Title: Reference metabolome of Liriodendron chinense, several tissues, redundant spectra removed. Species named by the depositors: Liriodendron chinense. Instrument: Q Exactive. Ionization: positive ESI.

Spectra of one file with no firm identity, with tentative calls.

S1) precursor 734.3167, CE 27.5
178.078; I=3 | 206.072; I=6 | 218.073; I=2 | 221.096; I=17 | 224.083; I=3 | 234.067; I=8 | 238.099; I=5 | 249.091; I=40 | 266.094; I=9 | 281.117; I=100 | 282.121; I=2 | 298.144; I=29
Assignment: Formula candidates: C40H48NO12+ 0.52. Top candidate: [M+H]+ of C40H47NO12. Assuming C40H48NO12+: main product ions: 298.144 C18H20NO3+, 281.117 C18H17O3+, 249.091 C17H13O2+, 221.096 C16H13O+. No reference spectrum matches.

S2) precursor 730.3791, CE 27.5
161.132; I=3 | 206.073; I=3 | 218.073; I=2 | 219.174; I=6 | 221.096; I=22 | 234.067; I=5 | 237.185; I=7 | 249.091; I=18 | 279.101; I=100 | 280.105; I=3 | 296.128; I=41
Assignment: Formula candidates: C39H56NO12+ 0.61. Top candidate: [M+H]+ of C39H55NO12. Assuming C39H56NO12+: fragments: 296.128 C18H18NO3+, 279.101 C18H15O3+, 249.091 C17H13O2+, 237.185 C15H25O2+, 221.096 C16H13O+, 219.174 C15H23O+. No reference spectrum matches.

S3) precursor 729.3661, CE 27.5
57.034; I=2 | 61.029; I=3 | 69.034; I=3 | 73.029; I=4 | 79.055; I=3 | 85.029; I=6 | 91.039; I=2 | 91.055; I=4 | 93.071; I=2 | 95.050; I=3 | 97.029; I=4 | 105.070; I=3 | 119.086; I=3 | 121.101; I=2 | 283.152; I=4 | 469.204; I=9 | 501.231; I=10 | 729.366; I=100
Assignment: Low-mass fragments fit 121.101 C9H13+, 119.086 C9H11+, 105.070 C8H9+, 97.029 C5H5O2+, 95.050 C6H7O+, 91.055 C7H7+, 91.039 C3H7O3+. Possible markers: 91.055 (benzyl or tropylium). No confident formula. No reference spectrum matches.

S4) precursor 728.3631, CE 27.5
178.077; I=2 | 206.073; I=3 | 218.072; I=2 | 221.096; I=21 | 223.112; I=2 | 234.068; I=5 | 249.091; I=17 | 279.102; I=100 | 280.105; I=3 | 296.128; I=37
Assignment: Formula candidates: C39H54NO12+ 0.29. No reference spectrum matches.

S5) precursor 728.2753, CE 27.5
91.055; I=14 (C7H7+) | 93.034; I=11 (C6H5O+) | 93.070; I=8 (C7H9+) | 103.055; I=9 (C8H7+) | 105.070; I=10 (C8H9+) | 106.042; I=29 (C7H6O+•) | 121.065; I=33 (C8H9O+) | 125.060; I=8 (C7H9O2+) | 133.065; I=9 (C9H9O+) | 137.060; I=10 (C8H9O2+) | 149.060; I=49 (C9H9O2+) | 153.091; I=13 (C9H13O2+) | 161.060; I=8 (C10H9O2+) | 177.055; I=26 (C10H9O3+) | 181.086; I=22 (C10H13O3+) | 191.070; I=15 (C11H11O3+) | 193.086; I=48 (C11H13O3+) | 209.081; I=100 (C11H13O4+)
Assignment: Ion C33H46NO17+, likely [M+NH4]+ of C33H42O17; structure open.

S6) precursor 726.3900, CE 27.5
61.029; I=43 (C2H5O2+) | 67.055; I=75 (C5H7+) | 69.071; I=35 (C5H9+) | 79.055; I=76 (C6H7+) | 81.070; I=88 (C6H9+) | 85.029; I=53 (C4H5O2+) | 91.055; I=66 (C7H7+) | 93.070; I=100 (C7H9+) | 95.086; I=43 (C7H11+) | 105.070; I=56 (C8H9+) | 107.086; I=51 (C8H11+) | 119.086; I=50 (C9H11+) | 121.101; I=42 (C9H13+) | 133.101; I=48 (C10H13+) | 149.133; I=35 (C11H17+) | 259.206; I=53 (C18H27O+) | 269.175; I=100 (C15H25O4+) | 351.253; I=95 (C21H35O4+)
Assignment: Ion formula probably C33H60NO16+.

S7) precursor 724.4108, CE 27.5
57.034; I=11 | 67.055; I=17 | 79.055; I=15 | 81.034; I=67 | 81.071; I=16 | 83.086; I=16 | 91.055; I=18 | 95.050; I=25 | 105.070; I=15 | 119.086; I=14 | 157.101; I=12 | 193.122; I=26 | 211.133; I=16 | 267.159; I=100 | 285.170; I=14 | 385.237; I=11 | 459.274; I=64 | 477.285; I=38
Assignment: Low-mass fragments fit 157.101 C12H13+, 119.086 C9H11+, 105.070 C8H9+, 95.050 C6H7O+. No confident formula. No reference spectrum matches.

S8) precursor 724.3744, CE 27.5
55.055; I=14 (C4H7+) | 67.055; I=15 (C5H7+) | 69.071; I=13 (C5H9+) | 79.055; I=14 (C6H7+) | 81.034; I=9 (C5H5O+) | 81.071; I=14 (C6H9+) | 83.086; I=7 (C6H11+) | 91.055; I=10 (C7H7+) | 93.070; I=11 (C7H9+) | 97.029; I=9 (C5H5O2+) | 97.102; I=11 (C7H13+) | 105.070; I=8 (C8H9+) | 107.086; I=8 (C8H11+) | 223.133; I=11 (C13H19O3+) | 273.185; I=8 (C18H25O2+) | 285.169; I=11 (C15H25O5+) | 291.195; I=55 (C18H27O3+) | 365.232; I=100 (C21H33O5+)
Assignment: Ion C33H58NO16+, likely [M+NH4]+ of C33H54O16; structure open.

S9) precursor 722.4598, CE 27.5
60.082; I=5 (C3H10N+) | 71.074; I=2 | 86.097; I=27 (C5H12N+) | 98.985; I=2 | 125.000; I=18 (C2H6O4P+) | 184.073; I=100 (C5H15NO4P+) | 722.461; I=5 (C36H69NO11P+ precursor)
Assignment: Probably PC 28:2;O3, C36H68NO11P, as [M+H]+.

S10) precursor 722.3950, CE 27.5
55.055; I=14 (C4H7+) | 57.034; I=12 (C3H5O+) | 67.055; I=16 (C5H7+) | 79.055; I=19 (C6H7+) | 81.034; I=50 (C5H5O+) | 81.071; I=16 (C6H9+) | 83.086; I=14 (C6H11+) | 91.055; I=16 (C7H7+) | 93.070; I=18 (C7H9+) | 95.050; I=16 (C6H7O+) | 105.070; I=13 (C8H9+) | 107.086; I=11 (C8H11+) | 163.112; I=13 (C11H15O+) | 267.159; I=27 (C15H23O4+) | 283.154; I=22 (C15H23O5+) | 383.221; I=20 (C24H31O4+) | 457.258; I=29 | 475.269; I=100
Assignment: Ion formula probably C34H60NO15+.

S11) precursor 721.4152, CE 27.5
55.055; I=41 (C4H7+) | 67.055; I=73 (C5H7+) | 79.055; I=75 (C6H7+) | 81.034; I=100 (C5H5O+) | 81.071; I=76 (C6H9+) | 91.055; I=69 (C7H7+) | 93.070; I=63 (C7H9+) | 95.086; I=41 (C7H11+) | 105.070; I=62 (C8H9+) | 107.086; I=43 (C8H11+) | 119.086; I=52 (C9H11+) | 131.086; I=37 (C10H11+) | 133.101; I=37 (C10H13+) | 211.133; I=41 (C12H19O3+) | 275.201; I=81 (C18H27O2+) | 349.238; I=39 (C21H33O4+) | 541.353; I=47 (C33H49O6+) | 559.362; I=41 (C33H51O7+)
Assignment: Ion C39H61O12+, likely [M+H]+ of C39H60O12; structure open.

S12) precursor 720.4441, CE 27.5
60.082; I=6 (C3H10N+) | 71.074; I=4 | 86.097; I=31 (C5H12N+) | 98.985; I=3 | 104.107; I=2 | 125.000; I=21 (C2H6O4P+) | 184.073; I=100 (C5H15NO4P+) | 720.445; I=5 (C36H67NO11P+ precursor)
Assignment: Probably PC 28:3;O3, C36H66NO11P, as [M+H]+.

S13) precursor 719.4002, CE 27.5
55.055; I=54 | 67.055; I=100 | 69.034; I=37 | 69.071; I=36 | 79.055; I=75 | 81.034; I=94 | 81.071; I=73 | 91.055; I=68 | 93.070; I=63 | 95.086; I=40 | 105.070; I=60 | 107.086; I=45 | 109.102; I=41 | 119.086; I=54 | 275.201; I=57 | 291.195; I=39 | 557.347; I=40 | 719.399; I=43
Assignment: Mass differences fit C6H10O5 to 557.347. Low-mass fragments fit 119.086 C9H11+, 109.102 C8H13+, 107.086 C8H11+, 105.070 C8H9+, 95.086 C7H11+, 93.070 C7H9+. No confident formula. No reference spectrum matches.

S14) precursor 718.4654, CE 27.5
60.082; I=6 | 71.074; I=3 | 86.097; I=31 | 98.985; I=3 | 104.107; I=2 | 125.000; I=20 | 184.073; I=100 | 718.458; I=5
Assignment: Formula candidates: C37H69NO10P+ 0.81. Top candidate: [M+H]+ of C37H68NO10P. Assuming C37H69NO10P+: fragment formulas: 184.073 C5H15NO4P+, 125.000 C2H6O4P+, 86.097 C5H12N+, 60.082 C3H10N+. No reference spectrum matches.

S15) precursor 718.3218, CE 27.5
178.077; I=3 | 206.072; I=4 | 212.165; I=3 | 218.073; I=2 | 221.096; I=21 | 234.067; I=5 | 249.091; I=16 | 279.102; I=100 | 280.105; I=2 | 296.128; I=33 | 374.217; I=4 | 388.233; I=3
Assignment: Formula candidates: C40H48NO11+ 0.56. Top candidate: [M+H]+ of C40H47NO11. Assuming C40H48NO11+: peaks explained: 374.217 C18H32NO7+, 296.128 C18H18NO3+, 279.102 C18H15O3+, 249.091 C17H13O2+, 221.096 C16H13O+. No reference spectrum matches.

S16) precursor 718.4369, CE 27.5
55.055; I=17 (C4H7+) | 67.055; I=100 (C5H7+) | 69.071; I=15 (C5H9+) | 79.055; I=25 (C6H7+) | 81.071; I=40 (C6H9+) | 83.086; I=13 (C6H11+) | 91.055; I=26 (C7H7+) | 93.070; I=28 (C7H9+) | 95.086; I=15 (C7H11+) | 105.070; I=18 (C8H9+) | 107.086; I=20 (C8H11+) | 109.102; I=63 (C8H13+) | 119.086; I=16 (C9H11+) | 173.118; I=16 (C9H17O3+) | 229.143; I=46 (C12H21O4+) | 275.200; I=16 (C18H27O2+) | 423.274; I=40 (C24H39O6+) | 503.337; I=20
Assignment: Ion C36H64NO13+, likely [M+NH4]+ of C36H60O13; structure open.

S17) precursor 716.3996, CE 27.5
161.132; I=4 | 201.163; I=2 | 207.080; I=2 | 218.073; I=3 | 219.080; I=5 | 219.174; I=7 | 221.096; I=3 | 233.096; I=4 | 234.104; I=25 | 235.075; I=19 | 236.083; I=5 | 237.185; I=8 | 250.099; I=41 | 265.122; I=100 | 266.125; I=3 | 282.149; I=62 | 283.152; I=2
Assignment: Formula candidates: C39H58NO11+ 0.51. Assuming C39H58NO11+: assigned ions: 282.149 C18H20NO2+, 265.122 C18H17O2+, 237.185 C15H25O2+, 235.075 C16H11O2+, 219.174 C15H23O+, 219.080 C16H11O+, 161.132 C12H17+. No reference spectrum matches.

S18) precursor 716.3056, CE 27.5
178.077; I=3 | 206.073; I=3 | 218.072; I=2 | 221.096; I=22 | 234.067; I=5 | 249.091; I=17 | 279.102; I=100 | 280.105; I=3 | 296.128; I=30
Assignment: Formula candidates: C40H46NO11+ 0.29. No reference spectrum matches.

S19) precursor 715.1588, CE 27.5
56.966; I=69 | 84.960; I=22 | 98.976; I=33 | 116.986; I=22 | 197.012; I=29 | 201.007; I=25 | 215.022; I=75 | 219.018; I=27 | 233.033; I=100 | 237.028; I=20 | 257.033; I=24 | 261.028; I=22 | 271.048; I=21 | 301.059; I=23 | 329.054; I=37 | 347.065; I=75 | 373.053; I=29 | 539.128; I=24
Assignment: Mass differences fit C6H8O6 to 539.128. No confident formula. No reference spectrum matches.

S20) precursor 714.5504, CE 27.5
67.055; I=8 (C5H7+) | 69.071; I=5 (C5H9+) | 79.055; I=7 (C6H7+) | 81.070; I=7 (C6H9+) | 91.055; I=6 (C7H7+) | 93.070; I=7 (C7H9+) | 94.066; I=14 (C6H8N+) | 95.073; I=5 | 95.086; I=7 (C7H11+) | 119.086; I=5 (C9H11+) | 121.101; I=5 (C9H13+) | 250.253; I=7 (C17H32N+) | 262.253; I=100 (C18H32N+) | 272.258; I=5 (C16H34NO2+) | 280.264; I=7 (C18H34NO+) | 504.477; I=6 (C33H62NO2+) | 516.477; I=29 (C34H62NO2+) | 534.488; I=18 (C34H64NO3+)
Assignment: A weak lead: HexCer 34:2;O3, C40H75NO9, [M+H]+.

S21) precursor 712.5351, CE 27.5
67.055; I=10 (C5H7+) | 79.055; I=11 (C6H7+) | 81.071; I=9 (C6H9+) | 91.055; I=18 (C7H7+) | 93.070; I=9 (C7H9+) | 94.066; I=22 (C6H8N+) | 95.086; I=9 (C7H11+) | 105.070; I=11 (C8H9+) | 108.081; I=12 (C7H10N+) | 119.086; I=11 (C9H11+) | 131.086; I=9 (C10H11+) | 133.101; I=8 (C10H13+) | 243.211; I=8 (C18H27+) | 248.237; I=10 (C17H30N+) | 260.237; I=100 (C18H30N+) | 278.248; I=9 (C18H32NO+) | 514.462; I=10 (C34H60NO2+) | 532.473; I=21 (C34H62NO3+)
Assignment: A weak lead: HexCer 34:3;O3, C40H73NO9, [M+H]+.

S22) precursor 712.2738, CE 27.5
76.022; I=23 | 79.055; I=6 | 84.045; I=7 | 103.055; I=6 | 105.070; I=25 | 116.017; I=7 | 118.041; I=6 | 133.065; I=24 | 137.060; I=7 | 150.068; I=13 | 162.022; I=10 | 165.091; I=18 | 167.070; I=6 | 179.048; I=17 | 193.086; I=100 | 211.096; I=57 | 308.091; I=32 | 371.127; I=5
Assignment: Low-mass fragments fit 167.070 C9H11O3+, 105.070 C8H9+, 103.055 C8H7+. No confident formula. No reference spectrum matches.

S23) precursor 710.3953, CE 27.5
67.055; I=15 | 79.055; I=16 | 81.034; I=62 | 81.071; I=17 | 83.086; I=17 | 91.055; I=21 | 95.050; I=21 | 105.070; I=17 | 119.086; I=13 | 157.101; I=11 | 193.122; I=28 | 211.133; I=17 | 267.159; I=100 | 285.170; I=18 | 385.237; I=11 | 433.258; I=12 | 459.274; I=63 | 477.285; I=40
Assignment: Low-mass fragments fit 157.101 C12H13+, 119.086 C9H11+, 105.070 C8H9+, 95.050 C6H7O+, 91.055 C7H7+. Possible markers: 91.055 (benzyl or tropylium). No confident formula. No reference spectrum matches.

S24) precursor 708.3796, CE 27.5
55.055; I=41 (C4H7+) | 67.055; I=54 (C5H7+) | 79.055; I=58 (C6H7+) | 81.034; I=100 (C5H5O+) | 81.071; I=46 (C6H9+) | 83.050; I=34 (C5H7O+) | 83.086; I=41 (C6H11+) | 85.029; I=39 (C4H5O2+) | 91.055; I=60 (C7H7+) | 93.070; I=36 (C7H9+) | 95.050; I=54 (C6H7O+) | 105.070; I=35 (C8H9+) | 129.055; I=41 (C6H9O3+) | 193.122; I=86 (C12H17O2+) | 211.133; I=100 (C12H19O3+) | 285.169; I=70 (C15H25O5+) | 301.164; I=76 (C15H25O6+) | 511.290; I=63 (C27H43O9+)
Assignment: Ion C33H58NO15+, likely [M+NH4]+ of C33H54O15; structure open.

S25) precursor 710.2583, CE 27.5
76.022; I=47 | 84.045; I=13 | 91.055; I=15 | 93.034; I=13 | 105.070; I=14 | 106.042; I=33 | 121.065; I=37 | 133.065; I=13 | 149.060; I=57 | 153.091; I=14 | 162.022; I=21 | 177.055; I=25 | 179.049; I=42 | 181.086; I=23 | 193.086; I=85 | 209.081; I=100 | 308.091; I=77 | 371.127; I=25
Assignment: Low-mass fragments fit 153.091 C9H13O2+, 121.065 C8H9O+, 105.070 C8H9+, 93.034 C6H5O+, 91.055 C7H7+. Possible markers: 91.055 (benzyl or tropylium). No confident formula. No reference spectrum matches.
